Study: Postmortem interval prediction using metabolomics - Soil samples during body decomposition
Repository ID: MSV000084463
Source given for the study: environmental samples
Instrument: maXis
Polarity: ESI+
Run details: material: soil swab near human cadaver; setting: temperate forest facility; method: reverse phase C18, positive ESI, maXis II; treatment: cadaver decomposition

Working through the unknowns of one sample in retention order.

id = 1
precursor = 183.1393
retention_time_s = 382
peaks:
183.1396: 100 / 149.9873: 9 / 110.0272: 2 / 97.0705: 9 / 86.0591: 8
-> Ion formula probably C11H19O2+. This scan alone may not settle the call.

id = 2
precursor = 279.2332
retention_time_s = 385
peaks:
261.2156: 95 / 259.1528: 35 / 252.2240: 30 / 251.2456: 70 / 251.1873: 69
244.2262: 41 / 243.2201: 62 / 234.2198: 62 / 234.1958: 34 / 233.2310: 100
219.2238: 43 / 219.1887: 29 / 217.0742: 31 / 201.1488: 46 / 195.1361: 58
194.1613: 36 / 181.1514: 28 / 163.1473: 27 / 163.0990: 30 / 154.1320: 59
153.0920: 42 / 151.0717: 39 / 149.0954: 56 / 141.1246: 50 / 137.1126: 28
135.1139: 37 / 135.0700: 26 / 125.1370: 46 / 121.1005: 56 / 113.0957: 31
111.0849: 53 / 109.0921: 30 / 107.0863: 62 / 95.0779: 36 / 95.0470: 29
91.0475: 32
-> Losses from the precursor: HCN to 252.2240. Small ions: 107.0863 C8H11+.

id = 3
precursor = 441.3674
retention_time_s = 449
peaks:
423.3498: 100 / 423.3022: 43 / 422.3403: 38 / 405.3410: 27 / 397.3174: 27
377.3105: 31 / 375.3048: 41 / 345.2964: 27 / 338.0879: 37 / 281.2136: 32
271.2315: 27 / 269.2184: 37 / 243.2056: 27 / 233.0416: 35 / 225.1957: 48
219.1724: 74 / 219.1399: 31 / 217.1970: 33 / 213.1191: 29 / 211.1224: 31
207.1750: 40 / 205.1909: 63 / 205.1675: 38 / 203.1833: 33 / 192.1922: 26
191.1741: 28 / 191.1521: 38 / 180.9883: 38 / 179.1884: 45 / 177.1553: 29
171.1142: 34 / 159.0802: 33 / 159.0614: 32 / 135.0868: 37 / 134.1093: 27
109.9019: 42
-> Ion formula probably C30H49O2+. This scan alone may not settle the call. Some main peaks are unassigned, so the spectrum may be mixed.

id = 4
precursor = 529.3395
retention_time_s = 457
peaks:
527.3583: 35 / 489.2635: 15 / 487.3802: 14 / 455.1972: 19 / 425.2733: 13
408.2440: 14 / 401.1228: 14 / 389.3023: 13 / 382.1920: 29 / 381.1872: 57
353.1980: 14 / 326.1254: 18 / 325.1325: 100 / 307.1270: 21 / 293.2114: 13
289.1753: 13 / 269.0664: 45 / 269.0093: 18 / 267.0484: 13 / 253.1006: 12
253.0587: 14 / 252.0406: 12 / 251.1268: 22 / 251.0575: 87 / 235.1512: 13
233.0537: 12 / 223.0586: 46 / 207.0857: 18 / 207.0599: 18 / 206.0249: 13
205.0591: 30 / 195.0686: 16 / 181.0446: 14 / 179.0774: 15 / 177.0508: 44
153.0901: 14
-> Not annotated.

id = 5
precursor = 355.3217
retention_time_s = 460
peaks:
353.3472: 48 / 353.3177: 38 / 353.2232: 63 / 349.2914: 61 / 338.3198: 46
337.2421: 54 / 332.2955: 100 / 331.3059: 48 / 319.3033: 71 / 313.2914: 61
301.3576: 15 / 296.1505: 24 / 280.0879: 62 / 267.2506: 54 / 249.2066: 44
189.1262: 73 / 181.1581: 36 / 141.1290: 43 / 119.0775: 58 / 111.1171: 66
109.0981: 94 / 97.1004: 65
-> Losses from the precursor: 2 H2O to 319.3033. Small ions: 141.1290 C9H17O+, 111.1171 C8H15+, 97.1004 C7H13+.

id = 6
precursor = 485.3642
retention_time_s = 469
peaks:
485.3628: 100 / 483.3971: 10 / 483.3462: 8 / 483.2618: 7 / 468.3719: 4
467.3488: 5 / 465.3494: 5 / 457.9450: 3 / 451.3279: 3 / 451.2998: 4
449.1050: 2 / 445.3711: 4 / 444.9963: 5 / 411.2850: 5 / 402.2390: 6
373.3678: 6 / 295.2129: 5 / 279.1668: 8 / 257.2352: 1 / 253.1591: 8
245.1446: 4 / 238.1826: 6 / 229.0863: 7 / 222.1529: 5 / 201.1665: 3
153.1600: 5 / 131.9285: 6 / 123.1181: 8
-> Ion formula probably C31H49O4+. This scan alone may not settle the call.

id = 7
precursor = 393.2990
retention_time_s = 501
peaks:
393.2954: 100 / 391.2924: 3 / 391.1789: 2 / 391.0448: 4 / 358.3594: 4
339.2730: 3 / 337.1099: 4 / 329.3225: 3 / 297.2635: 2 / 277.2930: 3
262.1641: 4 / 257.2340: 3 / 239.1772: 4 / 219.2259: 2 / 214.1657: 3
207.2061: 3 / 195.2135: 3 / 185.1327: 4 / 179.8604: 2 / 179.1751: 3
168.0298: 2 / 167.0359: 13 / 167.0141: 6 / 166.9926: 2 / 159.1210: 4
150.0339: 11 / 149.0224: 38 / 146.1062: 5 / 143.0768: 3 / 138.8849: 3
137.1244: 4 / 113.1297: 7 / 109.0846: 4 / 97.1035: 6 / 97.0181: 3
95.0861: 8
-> Ion formula probably C24H41O4+.

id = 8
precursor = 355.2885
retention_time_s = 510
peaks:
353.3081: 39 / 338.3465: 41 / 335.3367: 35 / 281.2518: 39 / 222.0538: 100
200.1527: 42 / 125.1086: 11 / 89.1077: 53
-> Small ions: 125.1086 C7H13N2+, 89.1077 C4H13N2+.

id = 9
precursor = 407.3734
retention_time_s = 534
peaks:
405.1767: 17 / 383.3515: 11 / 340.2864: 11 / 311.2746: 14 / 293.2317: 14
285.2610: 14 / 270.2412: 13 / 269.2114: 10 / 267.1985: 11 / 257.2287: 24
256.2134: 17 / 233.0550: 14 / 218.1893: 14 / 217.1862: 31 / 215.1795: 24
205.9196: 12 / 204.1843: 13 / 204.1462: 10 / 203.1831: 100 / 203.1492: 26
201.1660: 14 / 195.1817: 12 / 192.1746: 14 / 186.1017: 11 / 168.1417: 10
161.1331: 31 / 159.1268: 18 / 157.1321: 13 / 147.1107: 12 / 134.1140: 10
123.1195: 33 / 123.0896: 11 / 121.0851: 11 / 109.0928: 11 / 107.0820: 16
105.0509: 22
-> Small ions: 121.0851 C5H13O3+.

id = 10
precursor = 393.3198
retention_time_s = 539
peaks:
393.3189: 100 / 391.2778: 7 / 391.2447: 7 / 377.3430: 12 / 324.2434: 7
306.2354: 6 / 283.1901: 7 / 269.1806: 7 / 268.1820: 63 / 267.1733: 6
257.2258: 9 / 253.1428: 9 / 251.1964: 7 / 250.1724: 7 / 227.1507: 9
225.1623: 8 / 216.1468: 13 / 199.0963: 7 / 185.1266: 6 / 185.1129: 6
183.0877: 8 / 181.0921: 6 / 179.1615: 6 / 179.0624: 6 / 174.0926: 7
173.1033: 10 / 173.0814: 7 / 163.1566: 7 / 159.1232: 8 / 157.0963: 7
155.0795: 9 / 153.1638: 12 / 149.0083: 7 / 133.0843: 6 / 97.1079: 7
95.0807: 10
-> Small ions: 163.1566 C6H19N4O+, 153.1638 C11H21+.
